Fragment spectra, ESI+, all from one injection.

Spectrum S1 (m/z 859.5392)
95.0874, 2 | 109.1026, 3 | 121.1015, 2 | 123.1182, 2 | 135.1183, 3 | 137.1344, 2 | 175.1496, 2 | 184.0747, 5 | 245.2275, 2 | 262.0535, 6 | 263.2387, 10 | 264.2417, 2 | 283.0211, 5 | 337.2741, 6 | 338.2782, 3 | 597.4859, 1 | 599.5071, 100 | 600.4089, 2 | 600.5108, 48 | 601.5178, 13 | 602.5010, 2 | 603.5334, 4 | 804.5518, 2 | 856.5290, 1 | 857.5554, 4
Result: A weak lead: PI 36:4, C45H79O13P, [M+H]+. Eluted at 562 s.
Fragment ions: 263.2387 = C18H31O+; 283.0211 = C8H12O9P+; 337.2741 = C21H37O3+; 599.5071 = C39H67O4+

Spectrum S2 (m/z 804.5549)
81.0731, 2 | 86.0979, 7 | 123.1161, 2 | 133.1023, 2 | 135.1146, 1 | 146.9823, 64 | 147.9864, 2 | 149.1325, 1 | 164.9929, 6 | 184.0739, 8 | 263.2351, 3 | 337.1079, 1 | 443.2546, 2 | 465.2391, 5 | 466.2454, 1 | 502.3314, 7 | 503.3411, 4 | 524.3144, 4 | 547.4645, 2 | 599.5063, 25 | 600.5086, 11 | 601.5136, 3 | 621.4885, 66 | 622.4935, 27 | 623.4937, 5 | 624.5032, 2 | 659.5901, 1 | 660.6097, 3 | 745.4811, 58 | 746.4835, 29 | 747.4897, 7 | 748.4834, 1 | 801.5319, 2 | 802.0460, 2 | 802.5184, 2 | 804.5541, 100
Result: A weak lead: PC 36:4, C44H80NO8P, [M+Na]+. Eluted at 532 s.
Fragment ions: 86.0979 = C5H12N+; 146.9823 = C2H5NaO4P+; 164.9929 = C2H7NaO5P+; 263.2351 = C16H32NaO+; 745.4811 = C41H71NaO8P+; 804.5541 = precursor

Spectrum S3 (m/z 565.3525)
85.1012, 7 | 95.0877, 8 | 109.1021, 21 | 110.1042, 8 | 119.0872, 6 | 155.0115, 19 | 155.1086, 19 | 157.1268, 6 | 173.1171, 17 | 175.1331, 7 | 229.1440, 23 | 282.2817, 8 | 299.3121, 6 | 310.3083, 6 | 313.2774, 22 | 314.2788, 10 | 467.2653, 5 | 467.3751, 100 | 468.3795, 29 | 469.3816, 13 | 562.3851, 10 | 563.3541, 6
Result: Probably PA 25:1;O, C28H53O9P, as [M+H]+. Eluted at 523 s.
Fragment ions: 85.1012 = C6H13+; 109.1021 = C8H13+; 119.0872 = C9H11+; 155.0115 = C3H8O5P+; 173.1171 = C9H17O3+; 175.1331 = C9H19O3+; 229.1440 = C12H21O4+; 467.3751 = C28H51O5+

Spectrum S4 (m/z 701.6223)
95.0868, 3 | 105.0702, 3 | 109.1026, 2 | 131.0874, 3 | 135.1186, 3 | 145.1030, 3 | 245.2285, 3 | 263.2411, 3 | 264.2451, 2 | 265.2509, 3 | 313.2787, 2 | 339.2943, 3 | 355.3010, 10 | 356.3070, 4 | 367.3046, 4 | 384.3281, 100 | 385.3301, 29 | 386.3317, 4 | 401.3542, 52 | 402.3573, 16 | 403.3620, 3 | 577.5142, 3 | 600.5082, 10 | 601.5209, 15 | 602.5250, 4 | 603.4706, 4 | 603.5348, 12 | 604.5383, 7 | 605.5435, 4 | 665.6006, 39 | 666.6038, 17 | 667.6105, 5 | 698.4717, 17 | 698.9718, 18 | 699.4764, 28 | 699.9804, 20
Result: Tentative composition C44H81N2O4+. Eluted at 577 s.
Fragment ions: 355.3010 = C25H39O+; 384.3281 = C26H42NO+; 401.3542 = C26H45N2O+; 601.5209 = C39H69O4+; 603.5348 = C39H71O4+; 665.6006 = C44H77N2O2+
Candidates for C44H80N2O4 [M+H]+, with the chance of each: CCCCCCC(O)CCCCCCCCCCC(=O)NCc1cccc(CNC(=O)CCCCCCCCCCC(O)CCCCCC)c1: 0.15; CCCCCCC(O)CCCCCCCCCCC(=O)NCc1ccc(CNC(=O)CCCCCCCCCCC(O)CCCCCC)cc1: 0.09; CCCC(O)CCCCCCCCCCCCCC(=O)NCc1cccc(CNC(=O)CCCCCCCCCCCCCC(O)CCC)c1: 0.04; CCC(O)CCCCCCCCCCCCCCC(=O)NCc1cccc(CNC(=O)CCCCCCCCCCCCCCC(O)CC)c1: 0.03; CCCC(O)CCCCCCCCCCCCCC(=O)NCc1ccc(CNC(=O)CCCCCCCCCCCCCC(O)CCC)cc1: 0.03; something else: 0.66

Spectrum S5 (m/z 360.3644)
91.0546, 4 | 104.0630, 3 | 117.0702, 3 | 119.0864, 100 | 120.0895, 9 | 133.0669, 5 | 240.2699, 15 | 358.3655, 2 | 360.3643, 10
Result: [M]+ of C25H46N; a weak lead is (4-ethylphenyl)methyl-dimethyl-tetradecylazanium, CCCCCCCCCCCCCC[N+](C)(C)Cc1ccc(CC)cc1 or something close to it. Likely class: Benzene and substituted derivatives. Eluted at 483 s.
Fragment ions: 91.0546 = C7H7+; 119.0864 = C9H11+; 240.2699 = C16H34N+; 360.3643 = precursor
Candidates for C25H46N [M]+, with the chance of each: (4-ethylphenyl)methyl-dimethyl-tetradecylazanium, CCCCCCCCCCCCCC[N+](C)(C)Cc1ccc(CC)cc1: 0.61; something else: 0.39

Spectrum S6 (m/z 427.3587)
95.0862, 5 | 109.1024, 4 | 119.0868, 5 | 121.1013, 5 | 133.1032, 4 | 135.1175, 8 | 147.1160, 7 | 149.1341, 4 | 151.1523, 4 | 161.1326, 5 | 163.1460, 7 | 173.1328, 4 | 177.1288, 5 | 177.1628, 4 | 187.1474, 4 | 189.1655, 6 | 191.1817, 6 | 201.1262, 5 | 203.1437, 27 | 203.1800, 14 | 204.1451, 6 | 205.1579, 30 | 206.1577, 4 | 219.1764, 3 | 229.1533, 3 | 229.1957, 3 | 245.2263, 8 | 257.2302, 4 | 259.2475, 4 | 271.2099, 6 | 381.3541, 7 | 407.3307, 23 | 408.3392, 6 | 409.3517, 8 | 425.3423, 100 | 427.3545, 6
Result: Tentative composition C29H47O2+. Eluted at 505 s.

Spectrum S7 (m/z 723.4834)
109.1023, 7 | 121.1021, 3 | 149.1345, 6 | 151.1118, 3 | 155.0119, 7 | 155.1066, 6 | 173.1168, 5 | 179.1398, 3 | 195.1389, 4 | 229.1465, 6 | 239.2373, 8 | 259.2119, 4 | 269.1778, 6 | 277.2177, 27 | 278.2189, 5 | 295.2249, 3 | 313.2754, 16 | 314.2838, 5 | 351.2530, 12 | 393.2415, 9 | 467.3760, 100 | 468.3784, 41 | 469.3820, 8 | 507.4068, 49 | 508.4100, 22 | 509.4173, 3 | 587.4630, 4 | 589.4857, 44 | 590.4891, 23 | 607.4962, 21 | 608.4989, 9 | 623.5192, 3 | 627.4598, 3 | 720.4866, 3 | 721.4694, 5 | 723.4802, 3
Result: Fragments with one fitting formula: 109.1023 C8H13+. Ranked ion formulas (unconfirmed): C42H68NaO8+ 0.11. Eluted at 521 s.

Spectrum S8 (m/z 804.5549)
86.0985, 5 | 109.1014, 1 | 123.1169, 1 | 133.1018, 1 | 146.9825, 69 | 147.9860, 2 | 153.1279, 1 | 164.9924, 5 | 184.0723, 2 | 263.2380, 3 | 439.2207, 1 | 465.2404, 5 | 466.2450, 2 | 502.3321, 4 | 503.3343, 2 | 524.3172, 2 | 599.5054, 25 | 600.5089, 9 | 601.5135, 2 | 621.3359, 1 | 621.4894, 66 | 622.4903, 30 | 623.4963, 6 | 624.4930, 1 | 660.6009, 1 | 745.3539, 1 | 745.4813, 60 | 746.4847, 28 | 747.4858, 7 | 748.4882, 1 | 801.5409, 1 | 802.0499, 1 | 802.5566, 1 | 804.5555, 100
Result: A weak lead: PC 36:4, C44H80NO8P, [M+Na]+. Eluted at 537 s.
Fragment ions: 146.9825 = C2H5NaO4P+; 164.9924 = C2H7NaO5P+; 263.2380 = C18H31O+; 745.4813 = C41H71NaO8P+; 804.5555 = precursor

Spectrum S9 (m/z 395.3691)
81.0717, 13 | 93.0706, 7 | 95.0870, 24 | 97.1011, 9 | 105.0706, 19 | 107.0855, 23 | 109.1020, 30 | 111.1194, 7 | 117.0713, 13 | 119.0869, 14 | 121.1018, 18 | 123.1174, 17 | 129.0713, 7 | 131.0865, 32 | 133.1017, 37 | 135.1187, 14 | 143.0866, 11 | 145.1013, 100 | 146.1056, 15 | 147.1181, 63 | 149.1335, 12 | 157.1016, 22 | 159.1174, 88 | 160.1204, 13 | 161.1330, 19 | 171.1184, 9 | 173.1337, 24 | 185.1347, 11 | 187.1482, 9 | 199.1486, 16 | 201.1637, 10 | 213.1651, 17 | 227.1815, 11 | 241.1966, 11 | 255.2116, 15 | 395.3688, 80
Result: Tentative composition C29H47+. Likely class: Steroids and steroid derivatives. Eluted at 588 s.
Fragment ions: 93.0706 = C7H9+; 95.0870 = C7H11+; 97.1011 = C7H13+; 105.0706 = C8H9+; 107.0855 = C8H11+; 109.1020 = C8H13+; 117.0713 = C9H9+; 119.0869 = C9H11+; 121.1018 = C9H13+; 123.1174 = C9H15+; 129.0713 = C10H9+; 131.0865 = C10H11+; 133.1017 = C10H13+; 143.0866 = C11H11+; 145.1013 = C11H13+; 147.1181 = C11H15+; 149.1335 = C11H17+; 157.1016 = C12H13+; 159.1174 = C12H15+; 161.1330 = C12H17+; 171.1184 = C13H15+; 173.1337 = C13H17+; 187.1482 = C14H19+; 199.1486 = C15H19+; 201.1637 = C15H21+; 213.1651 = C16H21+; 227.1815 = C17H23+; 241.1966 = C18H25+; 255.2116 = C19H27+; 395.3688 = precursor
Candidates, with the chance of each: Ikshusterol, CCC(CCC(C)C1CCC2C3C(O)C=C4CC(O)CCC4(C)C3CCC12C)C(C)C as [M+H-2H2O]+: 0.19; Stigmast-4-ene-3,6-diol, CCC(CCC(C)C1CCC2C3CC(O)C4=CC(O)CCC4(C)C3CCC12C)C(C)C as [M+H-2H2O]+: 0.04; CCC(CCC(C)C1CCC2C3C=CC4=CC=CCC4(C)C3CCC12C)C(C)C as [M+H]+: 0.04; something else: 0.73

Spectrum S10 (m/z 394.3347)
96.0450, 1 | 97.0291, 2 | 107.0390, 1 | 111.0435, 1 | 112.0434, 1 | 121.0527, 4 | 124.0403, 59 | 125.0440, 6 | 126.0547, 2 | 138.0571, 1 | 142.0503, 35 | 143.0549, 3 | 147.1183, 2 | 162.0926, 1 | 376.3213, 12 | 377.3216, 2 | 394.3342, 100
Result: Tentative composition C24H44NO3+. Eluted at 553 s.
Fragment ions: 124.0403 = C6H6NO2+; 142.0503 = C6H8NO3+; 376.3213 = C24H42NO2+; 394.3342 = precursor

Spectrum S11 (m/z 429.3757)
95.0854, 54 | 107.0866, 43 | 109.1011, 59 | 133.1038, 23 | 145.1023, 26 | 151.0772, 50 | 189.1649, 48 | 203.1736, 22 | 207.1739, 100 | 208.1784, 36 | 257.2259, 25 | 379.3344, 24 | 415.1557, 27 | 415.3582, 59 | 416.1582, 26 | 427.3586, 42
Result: Tentative composition C29H49O2+. Eluted at 592 s.
Fragment ions: 95.0854 = C7H11+; 107.0866 = C8H11+; 109.1011 = C8H13+; 145.1023 = C11H13+; 189.1649 = C14H21+; 207.1739 = C14H23O+; 257.2259 = C19H29+; 415.3582 = C28H47O2+

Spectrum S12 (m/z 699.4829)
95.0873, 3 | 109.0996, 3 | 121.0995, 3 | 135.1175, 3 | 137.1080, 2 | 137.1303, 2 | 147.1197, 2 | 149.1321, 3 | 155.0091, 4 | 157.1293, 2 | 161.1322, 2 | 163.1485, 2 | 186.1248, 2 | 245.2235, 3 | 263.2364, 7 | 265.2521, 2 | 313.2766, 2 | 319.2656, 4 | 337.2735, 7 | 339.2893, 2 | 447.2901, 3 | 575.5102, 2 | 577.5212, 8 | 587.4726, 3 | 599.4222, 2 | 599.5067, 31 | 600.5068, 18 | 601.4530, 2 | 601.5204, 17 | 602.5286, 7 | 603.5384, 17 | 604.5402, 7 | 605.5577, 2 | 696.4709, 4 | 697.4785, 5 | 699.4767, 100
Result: Fragments with one fitting formula: 163.1485 C12H19+, 137.1080 C8H13N2+, 135.1175 C10H15+. Eluted at 572 s.

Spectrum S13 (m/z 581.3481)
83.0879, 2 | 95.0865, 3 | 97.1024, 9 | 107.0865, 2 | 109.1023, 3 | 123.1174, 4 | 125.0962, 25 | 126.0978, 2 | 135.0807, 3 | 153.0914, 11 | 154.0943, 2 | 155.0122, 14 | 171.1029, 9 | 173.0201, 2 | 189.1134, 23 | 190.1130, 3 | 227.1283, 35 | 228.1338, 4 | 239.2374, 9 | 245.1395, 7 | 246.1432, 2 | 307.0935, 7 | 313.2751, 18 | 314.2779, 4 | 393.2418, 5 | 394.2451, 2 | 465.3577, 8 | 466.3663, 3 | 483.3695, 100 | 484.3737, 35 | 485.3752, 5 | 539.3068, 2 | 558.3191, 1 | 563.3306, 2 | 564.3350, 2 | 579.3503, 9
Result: A weak lead: PA 25:1;O2, C28H53O10P, [M+H]+. Eluted at 490 s.
Fragment ions: 97.1024 = C7H13+; 125.0962 = C8H13O+; 153.0914 = C9H13O2+; 171.1029 = C9H15O3+; 189.1134 = C9H17O4+; 227.1283 = C12H19O4+; 239.2374 = C16H31O+; 245.1395 = C12H21O5+; 307.0935 = C12H20O7P+; 313.2751 = C19H37O3+; 393.2418 = C19H38O6P+; 483.3695 = C28H51O6+

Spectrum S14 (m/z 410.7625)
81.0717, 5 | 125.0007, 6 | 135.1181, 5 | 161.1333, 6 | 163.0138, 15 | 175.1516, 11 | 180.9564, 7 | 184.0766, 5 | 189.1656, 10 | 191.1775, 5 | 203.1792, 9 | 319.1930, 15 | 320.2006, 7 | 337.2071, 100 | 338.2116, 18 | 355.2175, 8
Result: Fragments with one fitting formula: 161.1333 C12H17+, 135.1181 C10H15+. Eluted at 533 s.

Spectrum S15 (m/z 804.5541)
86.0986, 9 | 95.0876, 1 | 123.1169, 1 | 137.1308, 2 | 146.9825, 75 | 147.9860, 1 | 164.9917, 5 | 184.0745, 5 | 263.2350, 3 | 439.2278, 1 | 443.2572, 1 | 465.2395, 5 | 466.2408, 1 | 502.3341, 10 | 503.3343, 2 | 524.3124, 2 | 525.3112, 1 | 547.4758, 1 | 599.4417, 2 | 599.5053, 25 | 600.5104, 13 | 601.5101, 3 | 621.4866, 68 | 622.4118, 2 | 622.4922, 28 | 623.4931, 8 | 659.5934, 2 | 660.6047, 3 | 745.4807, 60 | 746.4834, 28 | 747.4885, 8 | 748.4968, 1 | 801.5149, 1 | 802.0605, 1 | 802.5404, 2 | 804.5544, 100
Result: A weak lead: PC 36:4, C44H80NO8P, [M+Na]+. Eluted at 534 s.
Fragment ions: 146.9825 = C2H5NaO4P+; 164.9917 = C2H7NaO5P+; 745.4807 = C41H71NaO8P+; 804.5544 = precursor

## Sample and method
Source given for the study: food metagenome
MS platform: maXis
Preparation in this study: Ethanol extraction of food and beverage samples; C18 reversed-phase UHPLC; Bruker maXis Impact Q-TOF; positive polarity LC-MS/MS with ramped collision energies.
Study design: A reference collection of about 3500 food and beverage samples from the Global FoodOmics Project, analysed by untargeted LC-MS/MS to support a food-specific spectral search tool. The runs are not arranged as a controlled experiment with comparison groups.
Run details: material: food and beverage; method: C18 RP-UHPLC, Bruker maXis Impact Q-TOF, positive mode LC-MS/MS; extract: ethanol
Data set: Global Foodomics dataset 3500
Keywords: food
